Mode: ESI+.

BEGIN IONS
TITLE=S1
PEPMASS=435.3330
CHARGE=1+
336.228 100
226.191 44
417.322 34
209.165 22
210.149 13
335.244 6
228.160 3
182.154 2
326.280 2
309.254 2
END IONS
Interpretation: Tentative composition C24H43N4O3+. May be an in-source fragment. Elutes at 3335 s.
Peak formulas, by exact mass: m/z 209.165 C12H21N2O+; m/z 210.149 C12H20NO2+; m/z 226.191 C12H24N3O+; m/z 335.244 C18H31N4O2+; m/z 336.228 C18H30N3O3+; m/z 417.322 C24H41N4O2+

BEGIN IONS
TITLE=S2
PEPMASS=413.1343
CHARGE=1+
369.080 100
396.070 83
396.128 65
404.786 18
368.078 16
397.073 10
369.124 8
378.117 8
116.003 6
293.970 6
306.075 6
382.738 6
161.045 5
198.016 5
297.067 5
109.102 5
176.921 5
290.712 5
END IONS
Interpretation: Neutral losses: C2H7N to 368.078. Formula: undetermined. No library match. Elutes at 3345 s.

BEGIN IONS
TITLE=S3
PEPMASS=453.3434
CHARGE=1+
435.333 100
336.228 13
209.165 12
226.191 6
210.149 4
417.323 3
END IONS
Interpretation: Tentatively O=C1CCCCC(=O)NCCCCCCNC(=O)CCCCC(=O)NCCCCCCN1 (C24H44N4O4, [M+H]+). Class: Lactams. Elutes at 3353 s.
Peak formulas, by exact mass: m/z 209.165 C12H21N2O+; m/z 226.191 C12H24N3O+; m/z 336.228 C18H30N3O3+; m/z 435.333 C24H43N4O3+
Chance of each structure for C24H44N4O4 [M+H]+: O=C1CCCCC(=O)NCCCCCCNC(=O)CCCCC(=O)NCCCCCCN1 0.64; O=C1CCCCCNC(=O)CCCCCNC(=O)CCCCCNC(=O)CCCCCN1 0.08; not listed 0.28

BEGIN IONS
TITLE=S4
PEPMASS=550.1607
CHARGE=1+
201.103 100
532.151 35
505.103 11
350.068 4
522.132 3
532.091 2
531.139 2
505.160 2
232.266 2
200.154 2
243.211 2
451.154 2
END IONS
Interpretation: Neutral losses: H2O to 532.151, C2H7N to 505.103. Formula candidates: C27H30NNaO8P+, score 0.20; C28H30ClNNaO7+, score 0.09. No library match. Elutes at 3359 s.

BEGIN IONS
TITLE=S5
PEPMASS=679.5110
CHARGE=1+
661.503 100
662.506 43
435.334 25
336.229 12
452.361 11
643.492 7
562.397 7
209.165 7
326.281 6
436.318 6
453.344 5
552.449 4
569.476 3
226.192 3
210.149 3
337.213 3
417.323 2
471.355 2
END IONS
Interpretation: Tentatively O=C1CCCCC(=O)NCCCCCCNC(=O)CCCCC(=O)NCCCCCCNC(=O)CCCCC(=O)NCCCCCCN1 (C36H66N6O6, [M+H]+). Elutes at 3366 s.
Peak formulas, by exact mass: m/z 209.165 C12H21N2O+; m/z 326.281 C18H36N3O2+; m/z 336.229 C18H30N3O3+; m/z 435.334 C24H43N4O3+; m/z 436.318 C24H42N3O4+; m/z 452.361 C24H46N5O3+; m/z 453.344 C24H45N4O4+; m/z 562.397 C30H52N5O5+; m/z 643.492 C36H63N6O4+; m/z 661.503 C36H65N6O5+
Chance of each structure for C36H66N6O6 [M+H]+: O=C1CCCCC(=O)NCCCCCCNC(=O)CCCCC(=O)NCCCCCCNC(=O)CCCCC(=O)NCCCCCCN1 0.63; not listed 0.37

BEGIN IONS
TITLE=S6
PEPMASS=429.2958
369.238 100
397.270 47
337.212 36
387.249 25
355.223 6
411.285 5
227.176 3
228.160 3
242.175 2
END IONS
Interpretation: Neutral losses: CH4O to 397.270, C3H6 to 387.249. Formula candidates: C22H41N2O6+, score 0.71. Top candidate: [M+H]+ of C22H40N2O6. If C22H41N2O6+: peaks explained: 411.285 C22H39N2O5+, 397.270 C21H37N2O5+, 387.249 C19H35N2O6+, 369.238 C19H33N2O5+, 355.223 C18H31N2O5+. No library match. Elutes at 3367 s.

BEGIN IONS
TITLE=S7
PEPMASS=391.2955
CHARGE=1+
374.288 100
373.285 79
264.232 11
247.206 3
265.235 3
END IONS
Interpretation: Tentative composition C23H39N2O3+. Some main peaks are unassigned, so the spectrum may be mixed. Elutes at 3370 s.

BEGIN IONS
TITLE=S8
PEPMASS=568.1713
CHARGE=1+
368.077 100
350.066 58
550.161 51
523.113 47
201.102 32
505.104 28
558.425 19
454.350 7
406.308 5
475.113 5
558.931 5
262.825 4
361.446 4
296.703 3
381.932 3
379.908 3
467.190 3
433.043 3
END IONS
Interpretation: Neutral losses: H2O to 550.161, C2H7N to 523.113. Formula candidates: C27H32NNaO9P+, score 0.50; C31H26N3O8+, score 0.15. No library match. Elutes at 3377 s.

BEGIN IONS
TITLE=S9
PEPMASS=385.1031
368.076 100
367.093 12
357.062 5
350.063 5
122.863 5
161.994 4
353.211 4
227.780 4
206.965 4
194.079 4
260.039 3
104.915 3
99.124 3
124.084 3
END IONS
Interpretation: Tentative composition C19H17N2O7+. Elutes at 3377 s.
Peak formulas, by exact mass: m/z 367.093 C19H15N2O6+; m/z 368.076 C19H14NO7+
Chance of each structure for C19H16N2O7 [M+H]+: NC(=O)C1=C(O)C2(O)C(=O)c3c(cc4cccc(O)c4c3O)CC2C(N)C1=O 0.48; not listed 0.52

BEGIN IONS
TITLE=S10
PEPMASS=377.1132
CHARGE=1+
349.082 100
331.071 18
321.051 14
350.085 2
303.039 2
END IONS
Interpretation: Neutral losses: C2H4 to 349.082, C2H6O to 331.071, C4H8 to 321.051. Formula candidates: C21H17N2O5+, score 0.47. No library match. Elutes at 3381 s.

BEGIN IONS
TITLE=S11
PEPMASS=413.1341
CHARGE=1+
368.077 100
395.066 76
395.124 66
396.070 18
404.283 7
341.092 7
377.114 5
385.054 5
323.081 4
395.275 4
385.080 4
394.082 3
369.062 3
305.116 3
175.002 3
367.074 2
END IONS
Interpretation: Neutral losses: H2O to 395.124, C2H7N to 368.077. Formula: undetermined. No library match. Elutes at 3385 s.

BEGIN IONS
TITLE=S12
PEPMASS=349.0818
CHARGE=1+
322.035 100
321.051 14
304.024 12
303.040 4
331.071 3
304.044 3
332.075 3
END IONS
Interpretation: Neutral losses: C2H4 to 321.051, C2H7N to 304.024. Formula: undetermined. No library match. Elutes at 3395 s.

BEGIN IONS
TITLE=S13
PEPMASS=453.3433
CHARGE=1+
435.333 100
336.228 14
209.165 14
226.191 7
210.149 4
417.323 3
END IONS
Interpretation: Tentatively O=C1CCCCC(=O)NCCCCCCNC(=O)CCCCC(=O)NCCCCCCN1 (C24H44N4O4, [M+H]+). Class: Lactams. Elutes at 3415 s.
Peak formulas, by exact mass: m/z 209.165 C12H21N2O+; m/z 210.149 C12H20NO2+; m/z 226.191 C12H24N3O+; m/z 336.228 C18H30N3O3+; m/z 435.333 C24H43N4O3+
Chance of each structure for C24H44N4O4 [M+H]+: O=C1CCCCC(=O)NCCCCCCNC(=O)CCCCC(=O)NCCCCCCN1 0.64; O=C1CCCCCNC(=O)CCCCCNC(=O)CCCCCNC(=O)CCCCCN1 0.08; not listed 0.28

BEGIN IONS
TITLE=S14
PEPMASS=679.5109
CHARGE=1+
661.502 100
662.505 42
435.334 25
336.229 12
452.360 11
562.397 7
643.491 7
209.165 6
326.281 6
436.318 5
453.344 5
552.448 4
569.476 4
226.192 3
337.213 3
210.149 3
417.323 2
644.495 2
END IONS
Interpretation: Tentatively O=C1CCCCC(=O)NCCCCCCNC(=O)CCCCC(=O)NCCCCCCNC(=O)CCCCC(=O)NCCCCCCN1 (C36H66N6O6, [M+H]+). Elutes at 3427 s.
Peak formulas, by exact mass: m/z 209.165 C12H21N2O+; m/z 326.281 C18H36N3O2+; m/z 336.229 C18H30N3O3+; m/z 435.334 C24H43N4O3+; m/z 436.318 C24H42N3O4+; m/z 452.360 C24H46N5O3+; m/z 453.344 C24H45N4O4+; m/z 562.397 C30H52N5O5+; m/z 643.491 C36H63N6O4+; m/z 661.502 C36H65N6O5+
Chance of each structure for C36H66N6O6 [M+H]+: O=C1CCCCC(=O)NCCCCCCNC(=O)CCCCC(=O)NCCCCCCNC(=O)CCCCC(=O)NCCCCCCN1 0.63; not listed 0.37

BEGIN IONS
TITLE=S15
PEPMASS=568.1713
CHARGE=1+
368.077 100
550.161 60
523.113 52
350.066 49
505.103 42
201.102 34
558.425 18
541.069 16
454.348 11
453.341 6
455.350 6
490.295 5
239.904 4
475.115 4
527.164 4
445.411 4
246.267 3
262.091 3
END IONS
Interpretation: Neutral losses: H2O to 550.161, C2H7N to 523.113. Formula candidates: C31H26N3O8+, score 0.29. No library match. Elutes at 3437 s.

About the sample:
Source given for the study: environmental samples
MS platform: LTQ Orbitrap Velos Pro
Study design: Stream water from hydraulic-fracturing-impacted and unimpacted streams was amended with the biocide DBNPA and incubated in microcosms. The study looks for DBNPA degradation products and brominated by-products over time in biotic and abiotic microcosms.
Setting: East Elk stream
Time: day 28
Microcosm type: biotic
Health: hydraulic fracturing unimpacted
Material: stream water
Treatment: DBNPA biocide
Dataset: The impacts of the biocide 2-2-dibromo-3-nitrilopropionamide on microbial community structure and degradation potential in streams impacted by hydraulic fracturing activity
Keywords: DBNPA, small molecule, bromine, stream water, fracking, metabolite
